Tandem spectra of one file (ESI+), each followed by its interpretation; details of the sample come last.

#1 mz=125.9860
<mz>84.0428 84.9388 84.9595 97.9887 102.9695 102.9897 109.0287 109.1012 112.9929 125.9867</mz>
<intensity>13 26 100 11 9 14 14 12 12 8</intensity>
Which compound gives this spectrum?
Likely inorganic or metal-containing ion. A better scan would help confirm this. RT = 5.3 min

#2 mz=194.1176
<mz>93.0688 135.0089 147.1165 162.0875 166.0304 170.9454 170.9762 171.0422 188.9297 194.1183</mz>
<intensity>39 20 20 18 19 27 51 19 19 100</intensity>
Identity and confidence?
Tentative composition C11H16NO2+. Some main peaks are unassigned, so the spectrum may be mixed. RT = 5.3 min

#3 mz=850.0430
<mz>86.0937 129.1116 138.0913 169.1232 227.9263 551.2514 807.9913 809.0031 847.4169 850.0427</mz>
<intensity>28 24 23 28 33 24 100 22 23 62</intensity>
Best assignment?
Small ions: 169.1232 C10H17O2+. RT = 5.3 min

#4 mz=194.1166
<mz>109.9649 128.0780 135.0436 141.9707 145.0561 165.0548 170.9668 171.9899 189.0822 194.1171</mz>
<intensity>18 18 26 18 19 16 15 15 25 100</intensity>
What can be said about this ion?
Tentative composition C11H16NO2+. A better scan would help confirm this. Some main peaks are unassigned, so the spectrum may be mixed. RT = 5.4 min

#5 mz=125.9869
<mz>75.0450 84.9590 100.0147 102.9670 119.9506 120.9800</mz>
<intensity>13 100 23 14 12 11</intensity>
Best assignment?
Probably not a sample metabolite as such: calcium adduct ion, CaC3H4NO2+. RT = 5.4 min

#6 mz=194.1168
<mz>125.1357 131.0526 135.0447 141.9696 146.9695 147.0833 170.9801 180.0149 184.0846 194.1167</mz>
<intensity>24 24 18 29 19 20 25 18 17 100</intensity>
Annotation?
Tentative composition C11H16NO2+. A better scan would help confirm this. Some main peaks are unassigned, so the spectrum may be mixed. RT = 5.5 min

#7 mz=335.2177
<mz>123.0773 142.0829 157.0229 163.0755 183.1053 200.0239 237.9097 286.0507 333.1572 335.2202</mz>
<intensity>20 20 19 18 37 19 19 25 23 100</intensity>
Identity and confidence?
No annotation. RT = 5.7 min

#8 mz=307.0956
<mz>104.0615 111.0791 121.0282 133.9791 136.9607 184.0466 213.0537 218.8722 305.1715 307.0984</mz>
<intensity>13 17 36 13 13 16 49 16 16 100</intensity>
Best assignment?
Ranked ion formulas (unconfirmed): C14H16ClN4O2+ 0.11. RT = 5.7 min

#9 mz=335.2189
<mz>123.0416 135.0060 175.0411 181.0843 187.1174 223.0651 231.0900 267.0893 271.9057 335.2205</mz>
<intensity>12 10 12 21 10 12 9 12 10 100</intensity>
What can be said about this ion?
Tentative composition C18H32NaO4+. RT = 5.7 min

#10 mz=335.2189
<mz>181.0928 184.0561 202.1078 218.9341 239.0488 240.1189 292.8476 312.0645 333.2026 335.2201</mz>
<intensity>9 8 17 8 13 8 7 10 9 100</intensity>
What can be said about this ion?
Tentative composition C18H32NaO4+. A better scan would help confirm this. RT = 5.8 min

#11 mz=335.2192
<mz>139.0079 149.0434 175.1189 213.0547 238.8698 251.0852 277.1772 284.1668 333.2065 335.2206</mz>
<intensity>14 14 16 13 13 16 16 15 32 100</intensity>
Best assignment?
Tentative composition C18H32NaO4+. A better scan would help confirm this. RT = 5.8 min

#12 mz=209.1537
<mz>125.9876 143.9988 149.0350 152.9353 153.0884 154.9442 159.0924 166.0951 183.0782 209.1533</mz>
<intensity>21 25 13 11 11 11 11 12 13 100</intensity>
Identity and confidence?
Tentative composition C13H21O2+. Some main peaks are unassigned, so the spectrum may be mixed. RT = 5.9 min

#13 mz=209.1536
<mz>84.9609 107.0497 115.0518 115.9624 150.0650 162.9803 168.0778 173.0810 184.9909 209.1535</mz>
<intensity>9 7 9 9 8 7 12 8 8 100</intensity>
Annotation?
Tentative composition C13H21O2+. A better scan would help confirm this. RT = 5.9 min

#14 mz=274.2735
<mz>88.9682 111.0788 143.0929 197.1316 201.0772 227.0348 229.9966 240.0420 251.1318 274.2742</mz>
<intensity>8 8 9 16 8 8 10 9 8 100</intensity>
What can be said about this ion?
Tentative composition C16H36NO2+. RT = 5.9 min

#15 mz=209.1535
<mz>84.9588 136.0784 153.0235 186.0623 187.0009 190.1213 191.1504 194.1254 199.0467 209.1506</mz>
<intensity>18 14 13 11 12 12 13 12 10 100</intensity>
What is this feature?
Unknown. RT = 5.9 min

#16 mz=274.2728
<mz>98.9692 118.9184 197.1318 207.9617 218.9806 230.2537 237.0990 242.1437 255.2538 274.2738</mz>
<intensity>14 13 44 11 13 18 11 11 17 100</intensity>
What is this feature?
Tentative composition C16H36NO2+. A better scan would help confirm this. Some main peaks are unassigned, so the spectrum may be mixed. RT = 5.9 min

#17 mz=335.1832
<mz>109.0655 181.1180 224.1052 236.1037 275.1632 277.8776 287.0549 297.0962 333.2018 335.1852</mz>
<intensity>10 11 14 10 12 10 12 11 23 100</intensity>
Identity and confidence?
Neutral losses: C2H4O2 to 275.1632. Small ions: 109.0655 C7H9O+. RT = 6.0 min

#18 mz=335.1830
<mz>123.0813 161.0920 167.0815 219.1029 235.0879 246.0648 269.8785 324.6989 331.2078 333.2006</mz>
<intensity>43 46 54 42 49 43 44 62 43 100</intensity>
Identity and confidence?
Small ions: 161.0920 C6H13N2O3+, 123.0813 C8H11O+. RT = 6.1 min

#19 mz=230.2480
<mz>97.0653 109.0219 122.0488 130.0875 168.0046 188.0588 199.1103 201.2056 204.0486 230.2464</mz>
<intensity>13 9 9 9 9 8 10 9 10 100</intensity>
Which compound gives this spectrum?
Tentative composition C14H32NO+. RT = 6.1 min

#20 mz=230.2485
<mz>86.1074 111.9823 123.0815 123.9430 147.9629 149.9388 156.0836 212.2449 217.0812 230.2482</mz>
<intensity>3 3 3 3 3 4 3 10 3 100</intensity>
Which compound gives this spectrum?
Tentative composition C14H32NO+. A better scan would help confirm this. RT = 6.1 min

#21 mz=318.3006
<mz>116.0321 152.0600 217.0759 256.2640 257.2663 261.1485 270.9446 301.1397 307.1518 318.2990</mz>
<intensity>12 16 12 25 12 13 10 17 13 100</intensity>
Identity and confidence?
Tentative composition C18H40NO3+. RT = 6.1 min

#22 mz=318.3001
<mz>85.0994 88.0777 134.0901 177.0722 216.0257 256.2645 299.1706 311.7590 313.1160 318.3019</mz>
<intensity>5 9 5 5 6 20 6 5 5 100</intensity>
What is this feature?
The ion is C18H40NO3+. RT = 6.2 min

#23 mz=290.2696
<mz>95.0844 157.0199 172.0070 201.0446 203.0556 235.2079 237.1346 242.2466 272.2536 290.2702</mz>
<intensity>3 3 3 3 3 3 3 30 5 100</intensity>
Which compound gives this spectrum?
Tentative composition C16H36NO3+. RT = 6.2 min.
Fragment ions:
  290.2702 = C16H36NO3+ (precursor)
  242.2466 = C15H32NO+ (CH4O2 lost)

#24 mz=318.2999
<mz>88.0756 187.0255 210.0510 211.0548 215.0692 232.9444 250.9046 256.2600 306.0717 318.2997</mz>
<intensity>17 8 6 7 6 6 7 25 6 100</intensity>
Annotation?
Tentative composition C18H40NO3+. RT = 6.2 min

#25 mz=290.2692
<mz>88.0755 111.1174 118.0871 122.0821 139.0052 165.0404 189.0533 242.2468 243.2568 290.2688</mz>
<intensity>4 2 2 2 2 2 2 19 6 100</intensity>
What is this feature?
Tentative composition C16H36NO3+. RT = 6.2 min.
Fragment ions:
  290.2688 = C16H36NO3+ (precursor)
  242.2468 = C15H32NO+ (CH4O2 lost)
  122.0821 = C4H12NO3+
  118.0871 = C5H12NO2+
  111.1174 = C8H15+
  88.0755 = C4H10NO+

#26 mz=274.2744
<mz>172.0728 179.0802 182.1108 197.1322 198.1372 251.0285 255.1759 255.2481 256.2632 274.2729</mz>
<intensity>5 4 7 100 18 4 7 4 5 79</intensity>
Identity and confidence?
Tentative composition C16H36NO2+. Some main peaks are unassigned, so the spectrum may be mixed. RT = 6.2 min

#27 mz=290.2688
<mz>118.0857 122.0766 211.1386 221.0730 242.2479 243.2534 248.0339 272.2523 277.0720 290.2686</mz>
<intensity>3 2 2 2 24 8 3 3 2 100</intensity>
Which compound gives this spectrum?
Tentative composition C16H36NO3+. RT = 6.2 min.
Fragment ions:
  290.2686 = C16H36NO3+ (precursor)
  242.2479 = C15H32NO+ (CH4O2 lost)
  118.0857 = C5H12NO2+

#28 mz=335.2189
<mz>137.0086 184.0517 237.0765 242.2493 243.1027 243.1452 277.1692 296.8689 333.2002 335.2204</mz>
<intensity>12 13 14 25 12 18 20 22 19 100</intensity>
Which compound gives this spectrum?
Tentative composition C18H32NaO4+. Another ion of the same compound would help confirm this. Some main peaks are unassigned, so the spectrum may be mixed. RT = 6.2 min

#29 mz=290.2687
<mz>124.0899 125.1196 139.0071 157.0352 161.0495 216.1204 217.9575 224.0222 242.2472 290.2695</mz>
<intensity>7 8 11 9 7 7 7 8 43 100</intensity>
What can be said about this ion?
Tentative composition C16H36NO3+. RT = 6.2 min

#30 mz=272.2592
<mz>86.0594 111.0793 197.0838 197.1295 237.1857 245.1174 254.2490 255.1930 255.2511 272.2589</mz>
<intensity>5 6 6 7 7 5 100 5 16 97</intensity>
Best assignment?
Ion C16H34NO2+, likely [M+H]+ of C16H33NO2; structure open. RT = 6.2 min.
Fragment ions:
  272.2589 = C16H34NO2+ (precursor)
  254.2490 = C16H32NO+ (H2O lost)
  86.0594 = C4H8NO+
Ranked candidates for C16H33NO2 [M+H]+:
  3-dehydrohexadecasphinganine, CCCCCCCCCCCCCC(=O)C(N)CO (7%)
  not listed (93%)

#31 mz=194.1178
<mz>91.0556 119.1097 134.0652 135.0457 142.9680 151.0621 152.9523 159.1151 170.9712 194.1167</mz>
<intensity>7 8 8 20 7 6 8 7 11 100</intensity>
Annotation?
Tentative composition C11H16NO2+. RT = 6.4 min

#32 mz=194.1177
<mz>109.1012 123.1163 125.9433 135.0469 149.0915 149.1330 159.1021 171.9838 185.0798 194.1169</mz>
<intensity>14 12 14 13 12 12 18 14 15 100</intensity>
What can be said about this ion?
Tentative composition C11H16NO2+. RT = 6.4 min

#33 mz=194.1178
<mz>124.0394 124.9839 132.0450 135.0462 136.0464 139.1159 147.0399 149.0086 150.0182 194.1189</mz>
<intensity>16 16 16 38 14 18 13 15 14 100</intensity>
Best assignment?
Tentative composition C11H16NO2+. Some main peaks are unassigned, so the spectrum may be mixed. RT = 6.5 min

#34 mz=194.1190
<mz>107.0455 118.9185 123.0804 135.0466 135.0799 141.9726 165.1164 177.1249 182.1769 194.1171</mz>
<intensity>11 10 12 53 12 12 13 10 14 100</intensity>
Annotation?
Neutral losses: C3H9N to 135.0466. Small ions: 123.0804 C8H11O+. RT = 6.5 min

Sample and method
Mass spectrometer: maXis 4G
Run type: blank
Study: Nobel twin study blood plasma
Accession: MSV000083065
